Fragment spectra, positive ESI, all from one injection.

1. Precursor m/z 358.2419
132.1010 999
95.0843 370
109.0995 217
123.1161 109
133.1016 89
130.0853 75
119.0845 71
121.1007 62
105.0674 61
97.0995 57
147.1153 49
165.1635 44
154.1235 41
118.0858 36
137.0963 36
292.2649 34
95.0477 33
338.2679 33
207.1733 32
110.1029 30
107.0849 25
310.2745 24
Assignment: Tentative composition C19H36NO3S+. Estimated probability 0.51. RT 10.5 min.
Peaks:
165.1635 = C12H21+
154.1235 = C9H16NO+
147.1153 = C11H15+
132.1010 = C6H14NO2+
130.0853 = C6H12NO2+
123.1161 = C9H15+
121.1007 = C9H13+
119.0845 = C9H11+
109.0995 = C8H13+
105.0674 = C8H9+
97.0995 = C7H13+
95.0843 = C7H11+

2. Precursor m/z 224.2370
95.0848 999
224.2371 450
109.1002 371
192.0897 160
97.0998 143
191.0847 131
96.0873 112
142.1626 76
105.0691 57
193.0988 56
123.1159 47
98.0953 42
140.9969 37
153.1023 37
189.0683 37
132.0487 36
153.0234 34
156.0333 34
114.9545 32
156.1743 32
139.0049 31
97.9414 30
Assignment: Tentative composition C15H30N+. Estimated probability 0.78. RT 10.4 min.
Peaks:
224.2371 = C15H30N+ precursor
123.1159 = C9H15+
109.1002 = C8H13+
98.0953 = C6H12N+
97.0998 = C7H13+
95.0848 = C7H11+

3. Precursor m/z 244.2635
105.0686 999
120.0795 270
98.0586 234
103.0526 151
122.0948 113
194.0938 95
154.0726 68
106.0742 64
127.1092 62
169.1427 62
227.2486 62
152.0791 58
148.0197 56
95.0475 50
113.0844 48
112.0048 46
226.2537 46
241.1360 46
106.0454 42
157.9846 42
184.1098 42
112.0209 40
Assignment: Candidate ion formulas, none certain: C15H34NO+ (score 0.75, explains 58%). If right, neutral C15H33NO, [M+H]+. If C15H34NO+: fragments: 226.2537 C15H32N+, 127.1092 C8H15O+. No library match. RT 11.3 min.

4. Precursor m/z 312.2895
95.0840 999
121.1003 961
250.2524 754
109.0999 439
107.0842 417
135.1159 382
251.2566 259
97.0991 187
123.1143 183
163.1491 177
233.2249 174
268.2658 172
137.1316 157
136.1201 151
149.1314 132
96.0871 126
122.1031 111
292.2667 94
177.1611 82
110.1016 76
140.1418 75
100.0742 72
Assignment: Tentative composition C19H38NO2+. Estimated probability 0.59. RT 11.0 min.
Peaks:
250.2524 = C17H32N+
233.2249 = C17H29+
163.1491 = C12H19+
149.1314 = C11H17+
140.1418 = C9H18N+
137.1316 = C10H17+
135.1159 = C10H15+
123.1143 = C9H15+
121.1003 = C9H13+
109.0999 = C8H13+
107.0842 = C8H11+
100.0742 = C5H10NO+
97.0991 = C7H13+
95.0840 = C7H11+

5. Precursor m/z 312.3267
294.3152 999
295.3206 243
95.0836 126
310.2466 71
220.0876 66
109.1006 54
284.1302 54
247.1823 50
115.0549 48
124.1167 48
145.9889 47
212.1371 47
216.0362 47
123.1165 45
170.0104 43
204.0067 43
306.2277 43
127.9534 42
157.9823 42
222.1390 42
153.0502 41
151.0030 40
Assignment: Tentative composition C20H42NO+. Estimated probability 0.73. RT 10.5 min.
Peaks:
294.3152 = C20H40N+
123.1165 = C9H15+
109.1006 = C8H13+
95.0836 = C7H11+

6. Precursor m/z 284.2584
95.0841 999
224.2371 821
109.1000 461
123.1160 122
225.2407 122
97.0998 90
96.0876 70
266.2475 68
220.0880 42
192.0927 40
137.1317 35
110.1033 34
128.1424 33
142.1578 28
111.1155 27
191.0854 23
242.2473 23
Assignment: Tentative composition C17H34NO2+. Estimated probability 0.61. RT 10.6 min.
Peaks:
266.2475 = C17H32NO+
224.2371 = C15H30N+
123.1160 = C9H15+
109.1000 = C8H13+
97.0998 = C7H13+
95.0841 = C7H11+

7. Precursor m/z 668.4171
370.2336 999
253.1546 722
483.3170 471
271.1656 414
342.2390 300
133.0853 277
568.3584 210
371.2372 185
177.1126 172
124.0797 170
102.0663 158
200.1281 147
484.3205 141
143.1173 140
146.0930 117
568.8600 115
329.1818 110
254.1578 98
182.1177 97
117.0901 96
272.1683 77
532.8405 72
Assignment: Candidate ion formulas, none certain: C32H62NO13+ (score 0.24, explains 88%). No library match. RT 10.1 min.

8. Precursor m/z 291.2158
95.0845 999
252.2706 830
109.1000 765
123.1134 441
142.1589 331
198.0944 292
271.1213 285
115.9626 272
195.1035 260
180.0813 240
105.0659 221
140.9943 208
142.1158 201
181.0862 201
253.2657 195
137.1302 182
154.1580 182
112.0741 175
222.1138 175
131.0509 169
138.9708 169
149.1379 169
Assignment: Small ions: 154.1580 C10H20N+, 149.1379 C5H17N4O+, 142.1589 C9H20N+. No confident formula. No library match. RT 11.6 min.

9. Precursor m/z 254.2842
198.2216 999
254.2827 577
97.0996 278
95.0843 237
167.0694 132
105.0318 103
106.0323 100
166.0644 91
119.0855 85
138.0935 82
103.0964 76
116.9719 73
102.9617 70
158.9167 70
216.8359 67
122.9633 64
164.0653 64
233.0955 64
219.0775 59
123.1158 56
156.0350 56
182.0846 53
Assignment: Tentative composition C17H36N+. Estimated probability 0.58. RT 10.1 min.
Peaks:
254.2827 = C17H36N+ precursor
198.2216 = C13H28N+
123.1158 = C9H15+
97.0996 = C7H13+
95.0843 = C7H11+

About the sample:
Organism or sample type: Photorhabdus or Xenorhabdus
Acquired on: impact
Preparation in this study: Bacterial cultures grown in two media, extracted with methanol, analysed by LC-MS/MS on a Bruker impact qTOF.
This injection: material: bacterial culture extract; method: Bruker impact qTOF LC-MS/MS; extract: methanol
Study: PhotoXeno Thai screen
Keywords: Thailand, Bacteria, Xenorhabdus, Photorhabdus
